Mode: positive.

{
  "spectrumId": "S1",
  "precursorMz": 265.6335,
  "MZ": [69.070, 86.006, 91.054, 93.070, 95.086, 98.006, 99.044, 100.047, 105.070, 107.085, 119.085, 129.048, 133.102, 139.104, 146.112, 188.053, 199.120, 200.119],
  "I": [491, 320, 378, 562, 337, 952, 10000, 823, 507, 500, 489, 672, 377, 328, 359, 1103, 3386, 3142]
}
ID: No confident match or formula. Eluted at 609 s.

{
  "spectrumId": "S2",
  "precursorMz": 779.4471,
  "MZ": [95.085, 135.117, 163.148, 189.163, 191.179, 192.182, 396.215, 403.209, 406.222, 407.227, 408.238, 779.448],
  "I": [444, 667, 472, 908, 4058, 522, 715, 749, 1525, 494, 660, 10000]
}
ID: Small ions: 163.148 C12H19+, 135.117 C10H15+, 95.085 C7H11+. Eluted at 602 s.

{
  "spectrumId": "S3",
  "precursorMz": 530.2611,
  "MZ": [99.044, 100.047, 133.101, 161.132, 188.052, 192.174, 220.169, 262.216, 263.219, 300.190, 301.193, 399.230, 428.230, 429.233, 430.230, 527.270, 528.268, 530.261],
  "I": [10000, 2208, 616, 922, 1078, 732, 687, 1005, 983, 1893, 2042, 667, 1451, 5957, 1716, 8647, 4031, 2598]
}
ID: Small ions: 161.132 C12H17+, 133.101 C10H13+. Eluted at 605 s.

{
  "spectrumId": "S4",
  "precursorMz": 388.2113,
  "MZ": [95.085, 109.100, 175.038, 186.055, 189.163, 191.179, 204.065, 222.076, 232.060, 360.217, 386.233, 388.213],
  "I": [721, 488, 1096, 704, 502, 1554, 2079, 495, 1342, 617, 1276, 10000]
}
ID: Tentative composition C22H30NO5+. Eluted at 596 s.
Ranked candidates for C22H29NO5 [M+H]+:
0.18 CC(C)OCc1c(C(=O)OCC(=O)NC2CCCCC2C)oc2ccccc12
0.82 none of these
Peak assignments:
388.213 C22H30NO5+ (precursor)
360.217 C21H30NO4+ (CO lost)
232.060 C12H10NO4+
222.076 C11H12NO4+
204.065 C11H10NO3+
191.179 C14H23+
189.163 C14H21+
186.055 C11H8NO2+
175.038 C10H7O3+
109.100 C8H13+
95.085 C7H11+

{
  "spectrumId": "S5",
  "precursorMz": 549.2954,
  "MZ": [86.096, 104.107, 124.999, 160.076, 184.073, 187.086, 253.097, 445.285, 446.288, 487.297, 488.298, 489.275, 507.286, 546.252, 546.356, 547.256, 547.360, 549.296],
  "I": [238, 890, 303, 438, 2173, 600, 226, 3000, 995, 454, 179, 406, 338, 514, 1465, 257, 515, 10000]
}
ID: Precursor loses C2H2O to 507.286, C2H4O2 to 489.275. Small ions: 104.107 C5H14NO+, 86.096 C5H12N+. Eluted at 591 s.

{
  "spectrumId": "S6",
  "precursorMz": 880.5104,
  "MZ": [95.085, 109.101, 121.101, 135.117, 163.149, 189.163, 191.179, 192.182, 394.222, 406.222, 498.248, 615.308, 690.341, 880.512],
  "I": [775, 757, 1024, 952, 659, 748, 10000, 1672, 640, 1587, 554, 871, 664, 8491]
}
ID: Small ions: 163.149 C12H19+, 135.117 C10H15+, 109.101 C8H13+, 95.085 C7H11+. Eluted at 610 s.

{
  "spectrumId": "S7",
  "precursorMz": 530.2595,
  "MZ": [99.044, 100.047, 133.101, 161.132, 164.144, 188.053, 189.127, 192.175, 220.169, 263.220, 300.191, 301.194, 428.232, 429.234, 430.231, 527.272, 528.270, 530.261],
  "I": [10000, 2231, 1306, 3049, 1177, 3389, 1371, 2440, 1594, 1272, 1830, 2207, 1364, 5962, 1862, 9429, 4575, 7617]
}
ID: Small ions: 164.144 C11H18N+, 161.132 C12H17+, 133.101 C10H13+. Eluted at 608 s.

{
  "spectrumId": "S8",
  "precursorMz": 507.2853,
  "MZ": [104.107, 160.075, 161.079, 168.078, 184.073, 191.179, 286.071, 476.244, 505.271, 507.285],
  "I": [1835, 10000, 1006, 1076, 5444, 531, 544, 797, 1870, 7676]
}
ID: Formula candidates: C30H39N2O5+ (92% of fragment height). Small ions: 104.107 C5H14NO+. Eluted at 610 s.

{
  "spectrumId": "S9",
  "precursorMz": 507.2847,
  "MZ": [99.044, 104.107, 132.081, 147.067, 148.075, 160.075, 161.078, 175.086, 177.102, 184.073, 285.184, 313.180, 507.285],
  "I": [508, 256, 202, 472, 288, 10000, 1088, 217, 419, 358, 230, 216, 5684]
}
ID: Tentative composition C30H39N2O5+. Eluted at 589 s.
Peak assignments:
507.285 C30H39N2O5+ (precursor)
177.102 C10H13N2O+
160.075 C10H10NO+
99.044 C5H7O2+

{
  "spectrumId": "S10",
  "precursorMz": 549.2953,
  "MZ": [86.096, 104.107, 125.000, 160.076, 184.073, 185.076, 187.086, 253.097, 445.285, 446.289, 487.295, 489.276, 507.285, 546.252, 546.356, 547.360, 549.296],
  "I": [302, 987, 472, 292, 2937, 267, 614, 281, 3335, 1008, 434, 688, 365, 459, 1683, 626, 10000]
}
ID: Precursor loses C2H2O to 507.285, C2H4O2 to 489.276. Small ions: 104.107 C5H14NO+, 86.096 C5H12N+. Eluted at 590 s.

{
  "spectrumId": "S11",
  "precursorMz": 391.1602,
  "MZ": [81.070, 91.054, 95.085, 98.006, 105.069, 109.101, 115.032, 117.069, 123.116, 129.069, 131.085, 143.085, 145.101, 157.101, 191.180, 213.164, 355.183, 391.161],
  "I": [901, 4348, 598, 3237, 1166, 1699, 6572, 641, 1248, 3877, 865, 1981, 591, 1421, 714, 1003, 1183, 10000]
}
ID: Likely formula C21H27ClN2OS ([M+H]+, ion C21H28ClN2OS+). Eluted at 606 s.
Peak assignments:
391.161 C21H28ClN2OS+ (precursor)
355.183 C21H27N2OS+ (HCl lost)
213.164 C16H21+
191.180 C14H23+
157.101 C12H13+
145.101 C11H13+
143.085 C11H11+
131.085 C10H11+
129.069 C10H9+
123.116 C9H15+
117.069 C9H9+
115.032 C4H7N2S+
109.101 C8H13+
105.069 C8H9+
98.006 C4H4NS+
95.085 C7H11+
91.054 C7H7+
81.070 C6H9+

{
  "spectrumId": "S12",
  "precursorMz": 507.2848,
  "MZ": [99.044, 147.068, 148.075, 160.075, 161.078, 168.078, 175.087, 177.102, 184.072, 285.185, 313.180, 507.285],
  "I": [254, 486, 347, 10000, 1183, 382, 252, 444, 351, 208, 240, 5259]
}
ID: Tentative composition C30H39N2O5+. Eluted at 593 s.
Peak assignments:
507.285 C30H39N2O5+ (precursor)
177.102 C10H13N2O+
160.075 C10H10NO+

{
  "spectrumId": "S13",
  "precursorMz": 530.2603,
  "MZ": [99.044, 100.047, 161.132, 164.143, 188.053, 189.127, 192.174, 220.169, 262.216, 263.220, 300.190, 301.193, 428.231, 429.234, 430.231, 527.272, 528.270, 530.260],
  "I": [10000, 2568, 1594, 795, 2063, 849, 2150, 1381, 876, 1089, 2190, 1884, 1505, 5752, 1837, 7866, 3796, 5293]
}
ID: Small ions: 164.143 C11H18N+, 161.132 C12H17+. Eluted at 606 s.

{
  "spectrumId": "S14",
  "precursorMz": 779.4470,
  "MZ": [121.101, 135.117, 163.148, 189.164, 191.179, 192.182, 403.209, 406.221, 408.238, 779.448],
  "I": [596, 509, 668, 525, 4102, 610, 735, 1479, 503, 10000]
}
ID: Small ions: 163.148 C12H19+, 135.117 C10H15+, 121.101 C9H13+. Eluted at 603 s.

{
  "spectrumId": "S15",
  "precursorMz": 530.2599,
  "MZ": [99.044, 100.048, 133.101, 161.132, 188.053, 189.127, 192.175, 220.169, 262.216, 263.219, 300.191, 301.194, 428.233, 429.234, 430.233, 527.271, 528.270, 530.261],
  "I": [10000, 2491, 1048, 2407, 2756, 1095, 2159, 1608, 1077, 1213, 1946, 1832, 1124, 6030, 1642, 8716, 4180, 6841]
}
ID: Small ions: 161.132 C12H17+, 133.101 C10H13+. Eluted at 611 s.

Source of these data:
Species: Dendrilla (sponge)
Preparation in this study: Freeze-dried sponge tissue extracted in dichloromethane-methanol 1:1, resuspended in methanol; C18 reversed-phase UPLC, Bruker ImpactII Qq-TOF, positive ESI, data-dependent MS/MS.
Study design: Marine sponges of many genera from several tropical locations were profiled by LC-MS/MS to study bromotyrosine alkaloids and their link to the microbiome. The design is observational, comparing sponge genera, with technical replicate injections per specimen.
Material: frozen sponge tissue
Extract: dichloromethane-methanol (1:1)
Setting: Solomon Islands
Method: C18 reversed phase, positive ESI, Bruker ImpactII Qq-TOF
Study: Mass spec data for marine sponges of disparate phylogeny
Keywords: Marine sponge, Natural products
MassIVE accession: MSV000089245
